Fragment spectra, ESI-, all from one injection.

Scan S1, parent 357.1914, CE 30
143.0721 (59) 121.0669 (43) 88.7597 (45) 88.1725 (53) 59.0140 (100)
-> The ion is C18H29O7-. Estimated probability 0.95. The spectrum may be mixed. Elutes at 98 s.
Peak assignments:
m/z 59.0140 C2H3O2-
m/z 143.0721 C7H11O3-

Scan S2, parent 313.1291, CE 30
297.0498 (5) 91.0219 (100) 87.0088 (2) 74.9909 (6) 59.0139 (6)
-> Ion formula probably C15H21O7-. This scan alone may not settle the call. Some main peaks are unassigned, so the spectrum may be mixed. The spectrum may be mixed. Elutes at 98 s.

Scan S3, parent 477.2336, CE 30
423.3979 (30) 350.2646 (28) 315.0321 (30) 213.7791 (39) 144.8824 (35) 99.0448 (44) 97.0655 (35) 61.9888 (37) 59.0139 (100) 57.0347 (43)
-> Ion formula probably C22H37O11-. Estimated probability 0.80. The spectrum may be mixed. Elutes at 98 s.
Peak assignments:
m/z 57.0347 C3H5O-
m/z 59.0139 C2H3O2-
m/z 97.0655 C6H9O-
m/z 99.0448 C5H7O2-

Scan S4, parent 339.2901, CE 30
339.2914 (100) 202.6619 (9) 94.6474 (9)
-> Ion formula probably C21H39O3-. This scan alone may not settle the call. The spectrum may be mixed. Elutes at 98 s.

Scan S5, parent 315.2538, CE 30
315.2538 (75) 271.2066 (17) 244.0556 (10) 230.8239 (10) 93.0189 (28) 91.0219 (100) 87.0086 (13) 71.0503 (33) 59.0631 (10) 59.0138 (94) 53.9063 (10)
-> Ion formula probably C18H35O4-. Estimated probability 0.81. The spectrum may be mixed. Elutes at 98 s.
Peak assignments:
m/z 59.0138 C2H3O2-
m/z 71.0503 C4H7O-
m/z 87.0086 C3H3O3-
m/z 93.0189 C2H5O4-
m/z 315.2538 C18H35O4- (precursor)

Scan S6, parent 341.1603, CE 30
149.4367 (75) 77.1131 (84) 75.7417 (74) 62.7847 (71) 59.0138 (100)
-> The ion is C17H25O7-. This scan alone may not settle the call. Some main peaks are unassigned, so the spectrum may be mixed. The spectrum may be mixed. Elutes at 98 s.

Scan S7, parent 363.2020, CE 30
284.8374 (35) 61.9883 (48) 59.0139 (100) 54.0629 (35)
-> Ion formula probably C17H31O8-. The spectrum may be mixed. Elutes at 98 s.

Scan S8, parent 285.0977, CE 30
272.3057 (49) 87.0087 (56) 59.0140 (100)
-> Ion C13H17O7-, likely [M-H]- of C13H18O7; structure open. Estimated probability 0.74. The spectrum may be mixed. Elutes at 99 s.
Peak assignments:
m/z 59.0140 C2H3O2-
m/z 87.0087 C3H3O3-

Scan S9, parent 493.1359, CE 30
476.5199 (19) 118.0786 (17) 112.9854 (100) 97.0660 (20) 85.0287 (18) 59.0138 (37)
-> Not annotated. The spectrum may be mixed. Elutes at 99 s.

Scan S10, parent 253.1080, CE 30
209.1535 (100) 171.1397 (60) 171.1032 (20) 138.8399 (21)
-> Ion formula probably C13H17O5-. Another ion of the same compound would help confirm this. The spectrum may be mixed. Elutes at 99 s.

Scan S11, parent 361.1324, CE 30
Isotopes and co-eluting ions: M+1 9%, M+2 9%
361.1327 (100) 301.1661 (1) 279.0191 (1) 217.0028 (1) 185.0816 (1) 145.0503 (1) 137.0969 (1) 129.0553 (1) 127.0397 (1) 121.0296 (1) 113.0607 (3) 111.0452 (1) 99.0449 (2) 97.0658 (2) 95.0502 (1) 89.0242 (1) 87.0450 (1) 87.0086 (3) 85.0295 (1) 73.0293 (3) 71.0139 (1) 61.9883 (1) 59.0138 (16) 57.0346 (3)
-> Formula candidates: C16H25O7S- 0.89. Top candidate: [M-H]- of C16H26O7S. Assuming C16H25O7S-: main product ions: 301.1661 C15H25O6-, 113.0607 C6H9O2-, 99.0449 C5H7O2-, 97.0658 C6H9O-, 95.0502 C6H7O-, 89.0242 C3H5O3-, 87.0450 C4H7O2-, 87.0086 C3H3O3-, 85.0295 C4H5O2-, 73.0293 C3H5O2-, 71.0139 C3H3O2-, 59.0138 C2H3O2-, 57.0346 C3H5O-. Elutes at 99 s.

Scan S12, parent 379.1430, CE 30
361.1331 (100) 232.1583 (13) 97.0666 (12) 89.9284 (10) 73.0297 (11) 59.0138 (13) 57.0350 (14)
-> Losses from the precursor: H2O to 361.1331. The spectrum may be mixed. Elutes at 99 s.

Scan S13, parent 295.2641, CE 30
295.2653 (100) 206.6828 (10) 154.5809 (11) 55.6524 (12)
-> Ion formula probably C19H35O2-. This scan alone may not settle the call. The spectrum may be mixed. Elutes at 100 s.

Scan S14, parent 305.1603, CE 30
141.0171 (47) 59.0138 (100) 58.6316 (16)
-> Ion formula probably C14H25O7-. This scan alone may not settle the call. Estimated probability 0.83. The spectrum may be mixed. Elutes at 100 s.
Peak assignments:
m/z 59.0138 C2H3O2-

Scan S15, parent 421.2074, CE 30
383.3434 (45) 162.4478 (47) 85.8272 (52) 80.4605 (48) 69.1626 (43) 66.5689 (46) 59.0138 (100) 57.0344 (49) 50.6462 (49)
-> Ion formula probably C19H33O10-. Some main peaks are unassigned, so the spectrum may be mixed. The spectrum may be mixed. Elutes at 100 s.

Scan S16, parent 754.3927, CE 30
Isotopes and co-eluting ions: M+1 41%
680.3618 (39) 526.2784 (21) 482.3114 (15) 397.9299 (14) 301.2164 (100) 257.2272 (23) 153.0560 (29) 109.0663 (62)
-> No confident match or formula. Elutes at 100 s.

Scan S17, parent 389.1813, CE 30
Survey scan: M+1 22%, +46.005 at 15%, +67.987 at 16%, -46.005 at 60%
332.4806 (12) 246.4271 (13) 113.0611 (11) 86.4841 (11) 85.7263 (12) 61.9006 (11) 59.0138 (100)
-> The ion is C18H29O9-. Estimated probability 0.93. Elutes at 101 s.
Peak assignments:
m/z 59.0138 C2H3O2-
m/z 113.0611 C6H9O2-

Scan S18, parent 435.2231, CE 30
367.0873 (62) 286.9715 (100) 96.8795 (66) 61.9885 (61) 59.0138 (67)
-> Ion formula probably C20H35O10-. This scan alone may not settle the call. Some main peaks are unassigned, so the spectrum may be mixed. The spectrum may be mixed. Elutes at 101 s.

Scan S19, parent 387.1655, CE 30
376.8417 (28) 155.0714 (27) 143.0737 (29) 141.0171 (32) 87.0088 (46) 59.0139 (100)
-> Ion formula probably C18H27O9-. Estimated probability 0.57. The spectrum may be mixed. Elutes at 101 s.
Peak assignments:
m/z 59.0139 C2H3O2-
m/z 87.0088 C3H3O3-
m/z 155.0714 C8H11O3-

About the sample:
Source: Caenorhabditis elegans
Instrument: Thermo Orbitrap ID-X Tribrid
Method: negative mode lipidomics, C18
Medium: NGM plates with OP50, 51 mM NaCl
Time: day 1 adult
Genotype: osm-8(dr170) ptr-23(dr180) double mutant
Material: whole worms (day 1 adults)
Sample: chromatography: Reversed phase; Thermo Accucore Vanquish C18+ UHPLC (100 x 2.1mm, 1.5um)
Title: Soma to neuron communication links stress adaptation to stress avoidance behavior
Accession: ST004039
